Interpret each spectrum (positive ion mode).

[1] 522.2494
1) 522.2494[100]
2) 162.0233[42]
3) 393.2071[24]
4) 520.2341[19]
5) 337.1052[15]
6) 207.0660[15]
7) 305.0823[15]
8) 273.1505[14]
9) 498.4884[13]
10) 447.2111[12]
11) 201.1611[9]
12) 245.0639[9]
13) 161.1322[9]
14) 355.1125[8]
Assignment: Mass differences fit C5H7NO3 to 393.2071. Low-mass fragments fit 161.1322 C12H17+. tR 175 s.

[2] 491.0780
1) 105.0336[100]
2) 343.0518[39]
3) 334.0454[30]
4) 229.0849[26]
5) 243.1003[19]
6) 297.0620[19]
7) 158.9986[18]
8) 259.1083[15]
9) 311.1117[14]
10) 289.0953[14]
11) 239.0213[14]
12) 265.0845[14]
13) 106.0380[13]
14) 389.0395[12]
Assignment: Ranked ion formulas (unconfirmed): C18H23N2O10S2+ 0.08. tR 72 s.

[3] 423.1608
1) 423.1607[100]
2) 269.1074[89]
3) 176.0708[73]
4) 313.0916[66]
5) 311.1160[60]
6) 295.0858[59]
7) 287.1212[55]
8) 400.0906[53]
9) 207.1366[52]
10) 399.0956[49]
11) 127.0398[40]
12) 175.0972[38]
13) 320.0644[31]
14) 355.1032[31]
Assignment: Not annotated. tR 130 s.

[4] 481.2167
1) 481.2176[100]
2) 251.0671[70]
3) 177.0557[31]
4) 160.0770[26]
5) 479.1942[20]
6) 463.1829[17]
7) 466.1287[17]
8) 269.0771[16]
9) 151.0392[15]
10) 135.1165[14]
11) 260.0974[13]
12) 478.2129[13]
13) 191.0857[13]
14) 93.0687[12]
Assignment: Low-mass fragments fit 135.1165 C10H15+. tR 101 s.

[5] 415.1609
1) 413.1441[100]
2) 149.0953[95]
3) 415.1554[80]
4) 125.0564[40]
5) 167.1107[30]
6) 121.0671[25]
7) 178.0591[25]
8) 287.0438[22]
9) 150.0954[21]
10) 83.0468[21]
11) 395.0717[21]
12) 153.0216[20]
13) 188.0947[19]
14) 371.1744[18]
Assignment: No confident match or formula. tR 135 s.

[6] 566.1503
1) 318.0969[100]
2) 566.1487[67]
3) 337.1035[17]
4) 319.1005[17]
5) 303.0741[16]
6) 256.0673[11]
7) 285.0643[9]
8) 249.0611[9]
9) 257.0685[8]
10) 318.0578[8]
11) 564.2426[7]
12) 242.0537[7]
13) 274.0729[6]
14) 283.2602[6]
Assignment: Ion formula probably C25H28NO14+. Estimated probability 0.84. tR 225 s.
Peak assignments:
249.0611 C9H13O8+
256.0673 C7H14NO9+
274.0729 C14H12NO5+
318.0969 C16H16NO6+
337.1035 C20H17O5+
566.1487 C25H28NO14+ precursor

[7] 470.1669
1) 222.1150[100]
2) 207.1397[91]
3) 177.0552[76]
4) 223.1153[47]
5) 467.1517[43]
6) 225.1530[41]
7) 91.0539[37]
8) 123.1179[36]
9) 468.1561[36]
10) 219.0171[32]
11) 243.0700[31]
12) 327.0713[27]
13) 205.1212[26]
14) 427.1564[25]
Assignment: Low-mass fragments fit 123.1179 C9H15+, 91.0539 C7H7+. tR 135 s.

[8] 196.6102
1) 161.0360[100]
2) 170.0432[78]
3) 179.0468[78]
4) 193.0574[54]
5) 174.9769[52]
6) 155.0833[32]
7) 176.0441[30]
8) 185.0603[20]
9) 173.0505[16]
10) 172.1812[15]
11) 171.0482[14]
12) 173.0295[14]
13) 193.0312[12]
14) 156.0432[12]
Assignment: No confident match or formula. tR 410 s.

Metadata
Species: Citrus sinensis
Acquired on: maXis 4G
Preparation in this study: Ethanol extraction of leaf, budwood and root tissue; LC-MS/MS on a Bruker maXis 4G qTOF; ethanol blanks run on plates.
Disease rating: 4
Setting: orchard grove
Genotype: rootstock Sour Orange
Material: Leaf
Strain: Parson Brown scion
Health: Sick
Extract: ethanol
Title: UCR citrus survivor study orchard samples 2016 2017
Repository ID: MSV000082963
